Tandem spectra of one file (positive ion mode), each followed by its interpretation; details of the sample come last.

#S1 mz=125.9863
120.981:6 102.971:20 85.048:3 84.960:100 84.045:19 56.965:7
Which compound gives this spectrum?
Reads as calcium adduct ion (CaC3H4NO2+). RT = 234 s

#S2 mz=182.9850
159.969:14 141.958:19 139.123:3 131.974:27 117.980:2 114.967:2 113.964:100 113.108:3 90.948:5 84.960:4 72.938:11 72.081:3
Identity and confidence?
Likely inorganic or metal-containing ion. RT = 234 s

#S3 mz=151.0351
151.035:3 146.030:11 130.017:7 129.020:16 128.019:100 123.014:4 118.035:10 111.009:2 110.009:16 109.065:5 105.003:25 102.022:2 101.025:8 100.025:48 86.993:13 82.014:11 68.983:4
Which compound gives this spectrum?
Reads as magnesium adduct ion (MgC5H7N2O2+). RT = 212 s

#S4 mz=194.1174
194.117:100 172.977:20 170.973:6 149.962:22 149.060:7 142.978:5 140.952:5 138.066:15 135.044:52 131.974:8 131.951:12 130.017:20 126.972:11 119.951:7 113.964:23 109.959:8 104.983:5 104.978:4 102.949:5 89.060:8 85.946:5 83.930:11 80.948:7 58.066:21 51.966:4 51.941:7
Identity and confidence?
Ion formula C11H16NO2+; adduct and structure open. A better scan would help confirm this. RT = 225 s

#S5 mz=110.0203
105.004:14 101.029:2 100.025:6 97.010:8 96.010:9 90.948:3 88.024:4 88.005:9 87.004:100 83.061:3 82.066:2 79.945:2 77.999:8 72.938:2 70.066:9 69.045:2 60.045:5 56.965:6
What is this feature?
Reads as magnesium adduct ion (MgC2H4N3O+). RT = 225 s

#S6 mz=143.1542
143.154:16[C8H19N2+ precursor] 138.034:3 122.019:2 121.966:35 120.981:4 120.024:27 115.123:2 115.119:4 114.115:75 113.107:4 103.956:10 102.970:16 102.013:5 101.116:4 100.112:100[C6H14N+ (loss of C2H5N)] 98.097:8[C6H12N+ (loss of C2H7N)] 98.060:4 97.008:4 86.097:3 85.076:7[C4H9N2+ (loss of C4H10)] 84.960:66 79.018:4 72.081:35[C4H10N+ (loss of C4H9N)] 70.066:3 62.930:5 58.066:3 56.965:3 55.055:3
Best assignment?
C8H19N2+; most likely C8H18N2 as [M+H]+. No structure assigned. RT = 224 s

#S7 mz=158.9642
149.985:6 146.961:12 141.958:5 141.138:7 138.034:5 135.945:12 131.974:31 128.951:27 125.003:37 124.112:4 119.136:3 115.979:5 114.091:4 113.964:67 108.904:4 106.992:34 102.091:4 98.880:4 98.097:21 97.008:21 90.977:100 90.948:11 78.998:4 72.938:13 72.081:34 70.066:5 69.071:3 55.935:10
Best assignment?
Likely inorganic or metal-containing ion. A better scan would help confirm this. RT = 239 s

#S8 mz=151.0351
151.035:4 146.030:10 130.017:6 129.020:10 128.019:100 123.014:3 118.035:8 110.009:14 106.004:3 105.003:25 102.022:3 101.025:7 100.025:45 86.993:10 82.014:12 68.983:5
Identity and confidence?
Reads as magnesium adduct ion (MgC5H7N2O2+). RT = 243 s

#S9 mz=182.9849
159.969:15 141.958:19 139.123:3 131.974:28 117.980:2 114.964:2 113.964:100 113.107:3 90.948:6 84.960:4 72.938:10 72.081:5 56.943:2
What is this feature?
Likely inorganic or metal-containing ion. RT = 213 s

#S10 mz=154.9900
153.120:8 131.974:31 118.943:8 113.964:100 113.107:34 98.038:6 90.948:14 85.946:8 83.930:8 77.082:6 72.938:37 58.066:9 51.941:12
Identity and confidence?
Likely inorganic or metal-containing ion. RT = 239 s

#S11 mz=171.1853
171.185:8[C10H23N2+ precursor] 149.940:3 148.977:5 143.150:3 142.146:33 130.966:3 128.143:8[C8H18N+ (loss of C2H5N)] 113.107:9[C6H13N2+ (loss of C4H10)] 101.116:8 100.112:100[C6H14N+ (loss of C4H9N)] 89.071:8 88.953:5 86.097:3 72.081:7[C4H10N+ (loss of C6H13N)] 72.045:5
Best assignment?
C10H23N2+; most likely C10H22N2 as [M+H]+. No structure assigned. RT = 227 s.
Structure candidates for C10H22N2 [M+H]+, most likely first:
  N,N,N',N'-tetraethylethene-1,2-diamine, CCN(C=CN(CC)CC)CC (17%)
  something else (83%)

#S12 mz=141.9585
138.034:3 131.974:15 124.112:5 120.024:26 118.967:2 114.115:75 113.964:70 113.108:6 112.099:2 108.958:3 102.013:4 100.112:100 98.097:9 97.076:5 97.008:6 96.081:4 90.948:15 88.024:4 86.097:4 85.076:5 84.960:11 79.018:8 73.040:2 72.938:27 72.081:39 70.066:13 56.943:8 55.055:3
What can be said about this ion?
Reads as iron adduct ion (FeC3H4NO2+). A better scan would help confirm this. RT = 239 s

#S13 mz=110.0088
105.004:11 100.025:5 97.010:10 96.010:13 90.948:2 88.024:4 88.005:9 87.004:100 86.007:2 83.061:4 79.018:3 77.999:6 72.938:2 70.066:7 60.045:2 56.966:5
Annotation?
Reads as magnesium adduct ion (MgC3H4NO2+). RT = 215 s

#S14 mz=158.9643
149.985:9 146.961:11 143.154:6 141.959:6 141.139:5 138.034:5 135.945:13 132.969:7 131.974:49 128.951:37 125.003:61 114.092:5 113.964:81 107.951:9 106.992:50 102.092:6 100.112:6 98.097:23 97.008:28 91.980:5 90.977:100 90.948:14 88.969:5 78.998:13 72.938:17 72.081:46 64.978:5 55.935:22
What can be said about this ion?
Likely inorganic or metal-containing ion. A better scan would help confirm this. RT = 228 s

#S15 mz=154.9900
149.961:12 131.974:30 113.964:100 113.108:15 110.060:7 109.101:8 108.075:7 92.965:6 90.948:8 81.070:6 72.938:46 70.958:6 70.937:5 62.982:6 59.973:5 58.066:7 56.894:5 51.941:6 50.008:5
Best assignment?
Likely inorganic or metal-containing ion. RT = 219 s

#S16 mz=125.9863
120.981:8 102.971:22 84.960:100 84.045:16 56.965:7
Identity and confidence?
Reads as calcium adduct ion (CaC3H4NO2+). RT = 219 s

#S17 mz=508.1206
508.121:29[C24H23NNaO10+ precursor] 409.698:9 333.093:20 332.089:100[C18H15NNaO4+] 292.097:13[C18H14NO3+] 250.219:6 246.228:6 206.818:6 190.989:6 138.059:6 104.118:5 103.984:5 90.977:26
What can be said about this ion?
[M+Na]+ of C24H23NO10; a weak lead is O=C(CCc1nc(-c2ccc(O)cc2)c(-c2ccccc2)o1)OC1OC(C(=O)O)C(O)C(O)C1O or something close to it. This ion alone may not settle the call. RT = 211 s

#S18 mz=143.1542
143.154:16[C8H19N2+ precursor] 122.019:2 121.966:32 120.981:4 120.024:30 116.998:2 115.119:6 114.115:83 113.964:4 113.108:4 103.956:7 102.971:13 102.013:3 101.116:4 100.112:100[C6H14N+ (loss of C2H5N)] 98.097:6[C6H12N+ (loss of C2H7N)] 98.060:5 97.008:6 88.024:2 86.097:3 85.076:10[C4H9N2+ (loss of C4H10)] 84.960:73 78.998:3 72.081:35[C4H10N+ (loss of C4H9N)] 70.066:2 62.930:4 58.066:4 55.055:3
Which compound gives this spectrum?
C8H19N2+; most likely C8H18N2 as [M+H]+. No structure assigned. RT = 214 s

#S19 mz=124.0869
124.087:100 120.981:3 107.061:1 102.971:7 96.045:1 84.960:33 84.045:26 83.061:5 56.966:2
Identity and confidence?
Best ion formula, uncertain: C6H10N3+. This spectrum alone may not be enough to confirm it. RT = 248 s

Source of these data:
Species: Homo sapiens
Instrument: Q Exactive
Sample metadata: material: blood plasma
Data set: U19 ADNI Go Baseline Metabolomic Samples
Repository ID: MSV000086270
